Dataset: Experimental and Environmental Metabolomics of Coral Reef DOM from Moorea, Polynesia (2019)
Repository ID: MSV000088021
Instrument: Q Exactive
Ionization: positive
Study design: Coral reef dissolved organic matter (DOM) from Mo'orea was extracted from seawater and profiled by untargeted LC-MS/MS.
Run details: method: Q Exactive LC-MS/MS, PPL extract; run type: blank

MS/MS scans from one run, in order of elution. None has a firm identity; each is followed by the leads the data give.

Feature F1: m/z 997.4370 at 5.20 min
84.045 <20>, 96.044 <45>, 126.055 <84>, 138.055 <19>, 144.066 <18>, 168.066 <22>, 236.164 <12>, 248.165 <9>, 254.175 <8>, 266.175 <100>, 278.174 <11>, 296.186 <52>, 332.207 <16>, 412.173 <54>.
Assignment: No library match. Formula: undetermined. Small ions: 144.066 C6H10NO3+, 138.055 C7H8NO2+, 126.055 C6H8NO2+, 96.044 C5H6NO+, 84.045 C4H6NO+.

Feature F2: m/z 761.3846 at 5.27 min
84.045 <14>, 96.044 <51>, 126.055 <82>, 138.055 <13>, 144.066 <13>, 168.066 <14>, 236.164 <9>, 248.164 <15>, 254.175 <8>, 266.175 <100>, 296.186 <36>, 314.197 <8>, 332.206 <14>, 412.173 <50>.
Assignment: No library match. Formula: undetermined. Small ions: 168.066 C8H10NO3+, 144.066 C6H10NO3+, 138.055 C7H8NO2+, 126.055 C6H8NO2+, 96.044 C5H6NO+, 84.045 C4H6NO+.

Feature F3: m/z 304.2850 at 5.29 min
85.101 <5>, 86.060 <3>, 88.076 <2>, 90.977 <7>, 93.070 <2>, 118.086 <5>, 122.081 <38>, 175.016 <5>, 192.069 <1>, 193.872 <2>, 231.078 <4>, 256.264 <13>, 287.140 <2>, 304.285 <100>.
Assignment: [M+H]+ of C17H37NO3; a weak lead is N,N-bis(2-hydroxyethyl)tridecan-1-amine oxide, CCCCCCCCCCCCC[N+]([O-])(CCO)CCO or something close to it. Class: Organonitrogen compounds. Confidence 0.62.
Candidates for C17H37NO3 [M+H]+, with the chance of each: N,N-bis(2-hydroxyethyl)tridecan-1-amine oxide, CCCCCCCCCCCCC[N+]([O-])(CCO)CCO, p=0.62; other, p=0.38
Assigned peaks: 85.101: C6H13+; 86.060: C4H8NO+; 88.076: C4H10NO+; 93.070: C7H9+; 118.086: C5H12NO2+; 122.081: C4H12NO3+; 256.264: C16H34NO+ loss of CH4O2; 304.285: C17H38NO3+ (precursor)

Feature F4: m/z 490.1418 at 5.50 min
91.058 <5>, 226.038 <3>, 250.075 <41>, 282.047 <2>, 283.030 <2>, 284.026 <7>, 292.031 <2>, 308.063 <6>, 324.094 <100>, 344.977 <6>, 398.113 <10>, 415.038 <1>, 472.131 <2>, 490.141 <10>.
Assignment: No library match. Tentative formulas, best first: C17H32NO11S2+, score 0.16.

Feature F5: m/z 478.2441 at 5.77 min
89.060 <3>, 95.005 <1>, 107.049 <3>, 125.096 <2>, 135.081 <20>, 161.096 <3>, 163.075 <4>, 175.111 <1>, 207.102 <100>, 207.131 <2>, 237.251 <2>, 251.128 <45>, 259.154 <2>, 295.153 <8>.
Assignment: Tentative composition C25H36NO8+. Confidence 0.86.
Assigned peaks: 135.081: C9H11O+; 207.102: C12H15O3+; 251.128: C14H19O4+

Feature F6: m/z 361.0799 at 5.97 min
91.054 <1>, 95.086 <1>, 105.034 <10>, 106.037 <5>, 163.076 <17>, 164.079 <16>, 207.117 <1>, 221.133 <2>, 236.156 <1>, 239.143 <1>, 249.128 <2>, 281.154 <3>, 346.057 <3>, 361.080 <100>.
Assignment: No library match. Tentative formulas, best first: C13H18N2O8P+, score 0.55; C18H14N2NaO5+, score 0.19. Top candidate: [M+H]+ of C13H17N2O8P. Under C13H18N2O8P+: fragments: 163.076 C10H11O2+, 105.034 C7H5O+, 95.086 C7H11+, 91.054 C7H7+.

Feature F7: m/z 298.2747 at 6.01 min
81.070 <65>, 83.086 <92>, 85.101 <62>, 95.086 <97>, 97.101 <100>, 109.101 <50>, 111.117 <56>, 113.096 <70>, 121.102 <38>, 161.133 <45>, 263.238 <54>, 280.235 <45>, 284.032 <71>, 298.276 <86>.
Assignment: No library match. Tentative formulas, best first: C18H36NO2+, score 0.85. Under C18H36NO2+: fragments: 263.238 C18H31O+, 161.133 C12H17+, 121.102 C9H13+, 113.096 C7H13O+, 111.117 C8H15+, 109.101 C8H13+, 97.101 C7H13+, 95.086 C7H11+, 85.101 C6H13+, 83.086 C6H11+, 81.070 C6H9+. Losses from the precursor: H2O + NH3 to 263.238.

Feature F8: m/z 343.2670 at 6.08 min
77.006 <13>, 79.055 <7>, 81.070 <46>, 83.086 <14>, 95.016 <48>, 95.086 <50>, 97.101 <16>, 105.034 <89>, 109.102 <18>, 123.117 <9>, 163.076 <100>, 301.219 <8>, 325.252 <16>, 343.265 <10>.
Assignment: Tentative composition C20H39O2S+. A better scan would help confirm this. Confidence 0.73.
Assigned peaks: 77.006: C2H5OS+; 79.055: C6H7+; 81.070: C6H9+; 83.086: C6H11+; 95.016: C2H7O2S+; 95.086: C7H11+; 97.101: C7H13+; 109.102: C8H13+; 123.117: C9H15+; 301.219: C17H33O2S+ loss of C3H6; 343.265: C20H39O2S+ (precursor)

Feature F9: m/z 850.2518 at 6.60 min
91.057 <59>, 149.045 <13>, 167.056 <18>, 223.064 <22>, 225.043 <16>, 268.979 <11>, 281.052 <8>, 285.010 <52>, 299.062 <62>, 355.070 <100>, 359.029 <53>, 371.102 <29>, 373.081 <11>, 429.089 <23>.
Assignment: Reads as siloxane background ion. Confidence 0.95.

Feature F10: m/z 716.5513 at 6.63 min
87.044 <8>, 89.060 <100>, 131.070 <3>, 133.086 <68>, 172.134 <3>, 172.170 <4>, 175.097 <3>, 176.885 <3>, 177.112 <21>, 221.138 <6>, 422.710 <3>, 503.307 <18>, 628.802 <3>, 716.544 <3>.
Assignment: Ion C36H78NO12+, likely [M+NH4]+ of C36H74O12; structure open. Class: Organooxygen compounds. Confidence 0.76.
Candidates for C36H74O12 [M+NH4]+, with the chance of each: CCCCCCCCCCCCCCOCCOCCOCCOCCOCCOCCOCCOCCOCCOCCOCCO, p=0.46; other, p=0.54
Assigned peaks: 87.044: C4H7O2+; 89.060: C4H9O2+; 133.086: C6H13O3+; 177.112: C8H17O4+; 221.138: C10H21O5+; 503.307: C22H47O12+; 716.544: C36H78NO12+ (precursor)

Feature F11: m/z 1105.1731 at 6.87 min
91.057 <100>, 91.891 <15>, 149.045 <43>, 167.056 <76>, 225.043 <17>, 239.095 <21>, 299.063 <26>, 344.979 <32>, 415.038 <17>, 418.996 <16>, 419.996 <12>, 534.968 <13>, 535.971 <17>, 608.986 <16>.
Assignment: Reads as siloxane background ion. Confidence 0.95.

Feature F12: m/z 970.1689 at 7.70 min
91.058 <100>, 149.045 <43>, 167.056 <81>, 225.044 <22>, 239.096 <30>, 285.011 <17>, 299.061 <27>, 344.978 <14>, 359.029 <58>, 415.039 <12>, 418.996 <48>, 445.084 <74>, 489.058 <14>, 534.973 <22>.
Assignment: Reads as siloxane background ion. Confidence 0.95.

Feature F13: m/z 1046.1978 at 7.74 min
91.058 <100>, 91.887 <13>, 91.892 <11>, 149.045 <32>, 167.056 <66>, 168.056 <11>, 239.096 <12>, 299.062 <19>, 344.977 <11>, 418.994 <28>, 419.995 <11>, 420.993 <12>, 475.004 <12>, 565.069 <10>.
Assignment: Reads as siloxane background ion. Confidence 0.95.

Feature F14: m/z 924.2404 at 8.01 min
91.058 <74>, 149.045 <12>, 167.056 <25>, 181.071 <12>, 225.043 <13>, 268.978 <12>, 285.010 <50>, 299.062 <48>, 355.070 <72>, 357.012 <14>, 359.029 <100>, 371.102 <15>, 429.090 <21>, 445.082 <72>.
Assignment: Reads as siloxane background ion. Confidence 0.95.
